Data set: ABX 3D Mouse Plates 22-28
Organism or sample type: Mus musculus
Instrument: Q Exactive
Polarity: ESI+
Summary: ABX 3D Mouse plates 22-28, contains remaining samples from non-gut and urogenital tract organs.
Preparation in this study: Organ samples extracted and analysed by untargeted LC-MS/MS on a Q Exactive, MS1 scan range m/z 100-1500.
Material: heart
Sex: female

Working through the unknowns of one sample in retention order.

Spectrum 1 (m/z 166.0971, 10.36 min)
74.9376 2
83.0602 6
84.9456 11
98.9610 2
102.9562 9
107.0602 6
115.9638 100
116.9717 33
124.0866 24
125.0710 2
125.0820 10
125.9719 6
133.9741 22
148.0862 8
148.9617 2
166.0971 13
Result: Composition C8H12N3O+; not identified further. A better scan would help confirm this. Much of the strong signal is not assigned to this ion.

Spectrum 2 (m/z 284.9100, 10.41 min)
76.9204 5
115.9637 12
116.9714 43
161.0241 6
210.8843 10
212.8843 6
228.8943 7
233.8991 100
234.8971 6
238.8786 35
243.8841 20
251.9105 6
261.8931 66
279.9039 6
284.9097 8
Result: Reads as inorganic or metal-containing ion.

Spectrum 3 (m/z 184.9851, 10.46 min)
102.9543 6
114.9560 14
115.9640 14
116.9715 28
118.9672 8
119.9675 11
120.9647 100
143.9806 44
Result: Reads as inorganic or metal-containing ion.

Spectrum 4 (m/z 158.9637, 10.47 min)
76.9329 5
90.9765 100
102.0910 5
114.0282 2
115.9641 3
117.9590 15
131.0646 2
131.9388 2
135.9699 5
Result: Reads as inorganic or metal-containing ion.

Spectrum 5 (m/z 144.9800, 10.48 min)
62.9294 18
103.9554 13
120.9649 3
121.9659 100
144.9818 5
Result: Reads as inorganic or metal-containing ion. A better scan would help confirm this.

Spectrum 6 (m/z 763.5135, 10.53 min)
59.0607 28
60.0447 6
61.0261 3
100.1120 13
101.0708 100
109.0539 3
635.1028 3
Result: Low-mass fragments fit 101.0708 C4H9N2O+, 100.1120 C6H14N+, 60.0447 C2H6NO+, 59.0607 C2H7N2+.

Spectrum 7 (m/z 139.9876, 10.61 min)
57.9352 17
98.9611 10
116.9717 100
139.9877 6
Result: Reads as inorganic or metal-containing ion.

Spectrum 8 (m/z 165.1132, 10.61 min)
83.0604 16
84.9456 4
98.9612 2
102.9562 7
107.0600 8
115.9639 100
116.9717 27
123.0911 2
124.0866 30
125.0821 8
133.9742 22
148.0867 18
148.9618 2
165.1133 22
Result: Ion formula probably C8H13N4+. A better scan would help confirm this. Much of the strong signal is not assigned to this ion.

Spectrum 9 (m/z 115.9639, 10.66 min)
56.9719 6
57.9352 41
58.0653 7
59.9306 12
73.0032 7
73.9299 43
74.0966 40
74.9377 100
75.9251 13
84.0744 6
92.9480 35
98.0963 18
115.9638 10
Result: Reads as inorganic or metal-containing ion.

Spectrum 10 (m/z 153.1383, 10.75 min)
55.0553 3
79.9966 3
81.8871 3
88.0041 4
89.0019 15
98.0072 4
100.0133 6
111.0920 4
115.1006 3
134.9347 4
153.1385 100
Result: Ion formula probably C9H17N2+. A better scan would help confirm this.

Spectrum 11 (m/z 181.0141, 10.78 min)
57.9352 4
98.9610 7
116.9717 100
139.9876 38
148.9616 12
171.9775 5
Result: Reads as inorganic or metal-containing ion.

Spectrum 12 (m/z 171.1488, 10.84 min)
55.0546 3 C4H7+
72.0446 56 C3H6NO+ (C6H13N lost)
83.0856 19 C6H11+ (C3H8N2O lost)
89.0709 79 C3H9N2O+ (C6H10 lost)
116.9718 27
139.9862 6
171.1491 100 precursor
Result: [M+H]+ of C9H18N2O; best candidate, uncertain: 3-Cyclohexyl-1,1-dimethylurea, CN(C)C(=O)NC1CCCCC1.
Candidates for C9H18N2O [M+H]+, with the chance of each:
- 3-Cyclohexyl-1,1-dimethylurea, CN(C)C(=O)NC1CCCCC1, p=58%
- other, p=42%

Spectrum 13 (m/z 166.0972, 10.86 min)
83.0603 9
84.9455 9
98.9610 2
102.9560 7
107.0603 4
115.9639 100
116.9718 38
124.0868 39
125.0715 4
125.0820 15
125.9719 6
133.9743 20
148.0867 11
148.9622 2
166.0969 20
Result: Composition C8H12N3O+; not identified further. A better scan would help confirm this. Much of the strong signal is not assigned to this ion.

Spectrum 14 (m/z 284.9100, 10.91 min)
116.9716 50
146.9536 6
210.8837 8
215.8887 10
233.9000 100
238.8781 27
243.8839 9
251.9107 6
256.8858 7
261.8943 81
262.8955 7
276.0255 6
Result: Reads as inorganic or metal-containing ion.

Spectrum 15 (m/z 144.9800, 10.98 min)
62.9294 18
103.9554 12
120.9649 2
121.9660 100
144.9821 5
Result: Reads as inorganic or metal-containing ion. A better scan would help confirm this.

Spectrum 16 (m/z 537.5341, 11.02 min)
95.0245 4
115.9757 4
246.1877 5
281.2947 30 C18H37N2+
282.2782 100 C18H36NO+
283.2845 7
299.3050 11 C18H39N2O+
464.0769 5
Result: [M+H]+ of C34H68N2O2; a weak lead is N-[2-(hexadecanoylamino)ethyl]hexadecanamide, CCCCCCCCCCCCCCCC(=O)NCCNC(=O)CCCCCCCCCCCCCCC or something close to it. Class: Fatty Acyls.
Candidates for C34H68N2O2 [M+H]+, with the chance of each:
- N-[2-(hexadecanoylamino)ethyl]hexadecanamide, CCCCCCCCCCCCCCCC(=O)NCCNC(=O)CCCCCCCCCCCCCCC, p=67%
- other, p=33%

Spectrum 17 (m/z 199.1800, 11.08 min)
64.9193 5
74.0966 100 C4H12N+
90.9764 46
91.0540 24 C7H7+
100.0756 21 C5H10NO+ (C6H13N lost)
115.1162 6
199.1804 36 precursor
Result: Ion formula probably C11H23N2O+.
Candidates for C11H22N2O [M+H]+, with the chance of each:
- 3-cyclohexyl-1,1-diethylurea, CCN(CC)C(=O)NC1CCCCC1, p=49%
- other, p=51%

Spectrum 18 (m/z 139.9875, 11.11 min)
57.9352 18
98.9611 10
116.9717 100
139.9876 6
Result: Reads as inorganic or metal-containing ion.

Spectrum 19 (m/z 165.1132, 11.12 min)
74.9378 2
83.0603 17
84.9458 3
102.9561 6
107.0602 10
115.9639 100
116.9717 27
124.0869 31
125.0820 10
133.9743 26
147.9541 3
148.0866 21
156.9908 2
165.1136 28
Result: Ion formula probably C8H13N4+. A better scan would help confirm this. Much of the strong signal is not assigned to this ion.

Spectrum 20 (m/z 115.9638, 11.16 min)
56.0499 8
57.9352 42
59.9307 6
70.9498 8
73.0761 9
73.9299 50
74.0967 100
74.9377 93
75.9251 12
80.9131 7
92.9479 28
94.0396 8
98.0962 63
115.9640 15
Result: Reads as inorganic or metal-containing ion.

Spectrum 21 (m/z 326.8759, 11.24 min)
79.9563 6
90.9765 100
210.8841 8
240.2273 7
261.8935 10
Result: Reads as inorganic or metal-containing ion.

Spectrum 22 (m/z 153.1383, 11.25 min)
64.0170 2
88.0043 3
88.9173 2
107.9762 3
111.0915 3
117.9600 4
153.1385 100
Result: Composition C9H17N2+; not identified further. A better scan would help confirm this.

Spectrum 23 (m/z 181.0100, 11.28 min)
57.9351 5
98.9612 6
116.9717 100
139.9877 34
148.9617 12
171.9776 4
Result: Reads as inorganic or metal-containing ion.

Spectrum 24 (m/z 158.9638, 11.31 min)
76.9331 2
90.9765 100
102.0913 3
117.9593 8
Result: Reads as inorganic or metal-containing ion.

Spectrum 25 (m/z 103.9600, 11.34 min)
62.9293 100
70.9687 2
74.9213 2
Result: Reads as inorganic or metal-containing ion.
